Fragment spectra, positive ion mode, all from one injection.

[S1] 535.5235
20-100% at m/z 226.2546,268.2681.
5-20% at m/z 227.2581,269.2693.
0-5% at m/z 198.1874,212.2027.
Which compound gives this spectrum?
Composition C34H67N2O2+; not identified further. Some main peaks are unassigned, so the spectrum may be mixed. Observed at 385 s.

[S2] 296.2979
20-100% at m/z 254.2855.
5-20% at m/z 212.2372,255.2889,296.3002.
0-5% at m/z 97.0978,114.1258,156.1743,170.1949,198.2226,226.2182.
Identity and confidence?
Ion C19H38NO+, likely [M+H]+ of C19H37NO; structure open. Observed at 417 s.
Peak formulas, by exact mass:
- 254.2855: C17H36N+ (loss of C2H2O)
- 212.2372: C14H30N+ (loss of C5H8O)
- 198.2226: C13H28N+ (loss of C6H10O)
Ranked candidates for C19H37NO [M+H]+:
- CCCCCCCCC=CCCCCCCCNC(C)=O (in silico) 0.19
- not listed 0.81

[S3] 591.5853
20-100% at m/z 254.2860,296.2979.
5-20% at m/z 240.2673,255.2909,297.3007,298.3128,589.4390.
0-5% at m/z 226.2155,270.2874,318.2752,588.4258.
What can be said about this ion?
Tentative composition C38H75N2O2+. This ion alone may not settle the call. Some main peaks are unassigned, so the spectrum may be mixed. Observed at 421 s.

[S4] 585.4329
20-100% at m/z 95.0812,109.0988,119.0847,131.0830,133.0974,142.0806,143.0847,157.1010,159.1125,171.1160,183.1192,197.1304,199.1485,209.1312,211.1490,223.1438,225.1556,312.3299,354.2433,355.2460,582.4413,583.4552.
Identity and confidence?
Tentative composition C40H57O3+. Some main peaks are unassigned, so the spectrum may be mixed. Observed at 464 s.

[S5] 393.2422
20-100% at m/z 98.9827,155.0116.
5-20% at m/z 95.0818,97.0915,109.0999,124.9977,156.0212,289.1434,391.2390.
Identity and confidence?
Composition C19H38O6P+; not identified further. Likely class: Glycerophospholipids. Observed at 334 s.
Peak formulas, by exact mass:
- 124.9977: C2H6O4P+
- 109.0999: C8H13+
- 98.9827: H4O4P+

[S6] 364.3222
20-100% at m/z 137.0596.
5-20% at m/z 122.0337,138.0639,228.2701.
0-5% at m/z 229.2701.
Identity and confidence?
Ion C23H42NO2+, likely [M+H]+ of C23H41NO2; structure open. Likely class: Phenols. Observed at 340 s.
Peak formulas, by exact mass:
- 228.2701: C15H34N+ (loss of C8H8O2)
- 137.0596: C8H9O2+
Ranked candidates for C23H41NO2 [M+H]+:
- CCCCCCCCCCCCCCCNCc1ccc(O)c(OC)c1 (in silico) 0.21
- not listed 0.79

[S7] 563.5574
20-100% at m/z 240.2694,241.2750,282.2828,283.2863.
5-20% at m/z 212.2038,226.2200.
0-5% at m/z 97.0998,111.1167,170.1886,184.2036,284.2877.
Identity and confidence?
Composition C36H71N2O2+; not identified further. Observed at 406 s.
Peak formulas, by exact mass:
- 240.2694: C16H34N+
- 184.2036: C12H26N+
- 97.0998: C7H13+

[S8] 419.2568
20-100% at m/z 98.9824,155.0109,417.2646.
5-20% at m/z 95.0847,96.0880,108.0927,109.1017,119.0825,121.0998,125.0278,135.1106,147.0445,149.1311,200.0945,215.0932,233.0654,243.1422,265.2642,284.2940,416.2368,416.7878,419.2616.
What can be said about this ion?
Tentative composition C21H40O6P+. A better scan would help confirm this. Observed at 342 s.
Peak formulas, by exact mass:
- 149.1311: C11H17+
- 147.0445: C9H7O2+
- 121.0998: C9H13+
- 109.1017: C8H13+
- 98.9824: H4O4P+
- 95.0847: C7H11+
Ranked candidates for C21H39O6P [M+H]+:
- CPA(18:1(9Z)/0:0), CCCCCCCCC=CCCCCCCCC(=O)OCC1COP(=O)(O)O1 0.09
- CCCCCCCCC=CCCCCCCCC(=O)OC1COP(=O)(O)OC1 0.04
- not listed 0.87

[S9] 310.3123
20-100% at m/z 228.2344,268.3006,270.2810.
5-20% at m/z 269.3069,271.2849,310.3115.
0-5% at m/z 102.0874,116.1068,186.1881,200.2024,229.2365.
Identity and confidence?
Tentative composition C20H40NO+. A better scan would help confirm this. Observed at 441 s.
Peak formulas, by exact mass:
- 310.3115: C20H40NO+ precursor
- 270.2810: C17H36NO+ (loss of C3H4)
- 268.3006: C18H38N+ (loss of C2H2O)
- 228.2344: C14H30NO+ (loss of C6H10)

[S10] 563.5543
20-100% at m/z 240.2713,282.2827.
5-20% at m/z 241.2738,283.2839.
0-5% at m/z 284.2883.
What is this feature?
Composition C36H71N2O2+; not identified further. Some main peaks are unassigned, so the spectrum may be mixed. Observed at 403 s.

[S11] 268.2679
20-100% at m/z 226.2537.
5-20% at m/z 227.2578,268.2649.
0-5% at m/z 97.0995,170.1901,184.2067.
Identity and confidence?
Ion C17H34NO+, likely [M+H]+ of C17H33NO; structure open. Observed at 376 s.
Peak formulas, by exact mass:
- 268.2649: C17H34NO+ precursor
- 226.2537: C15H32N+ (loss of C2H2O)
- 97.0995: C7H13+ (loss of C10H21NO)

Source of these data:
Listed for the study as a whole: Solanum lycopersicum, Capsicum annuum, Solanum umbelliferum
MS platform: micrOTOF-Q II
Material: fruit
Fruit state: dry
Extract: ethyl acetate:methanol:water 2:2:1
Project: 3D Nightshades MTQ
Keywords: Plant, Metabolomics, Untargeted Metabolomics, GNPS, Nightshade
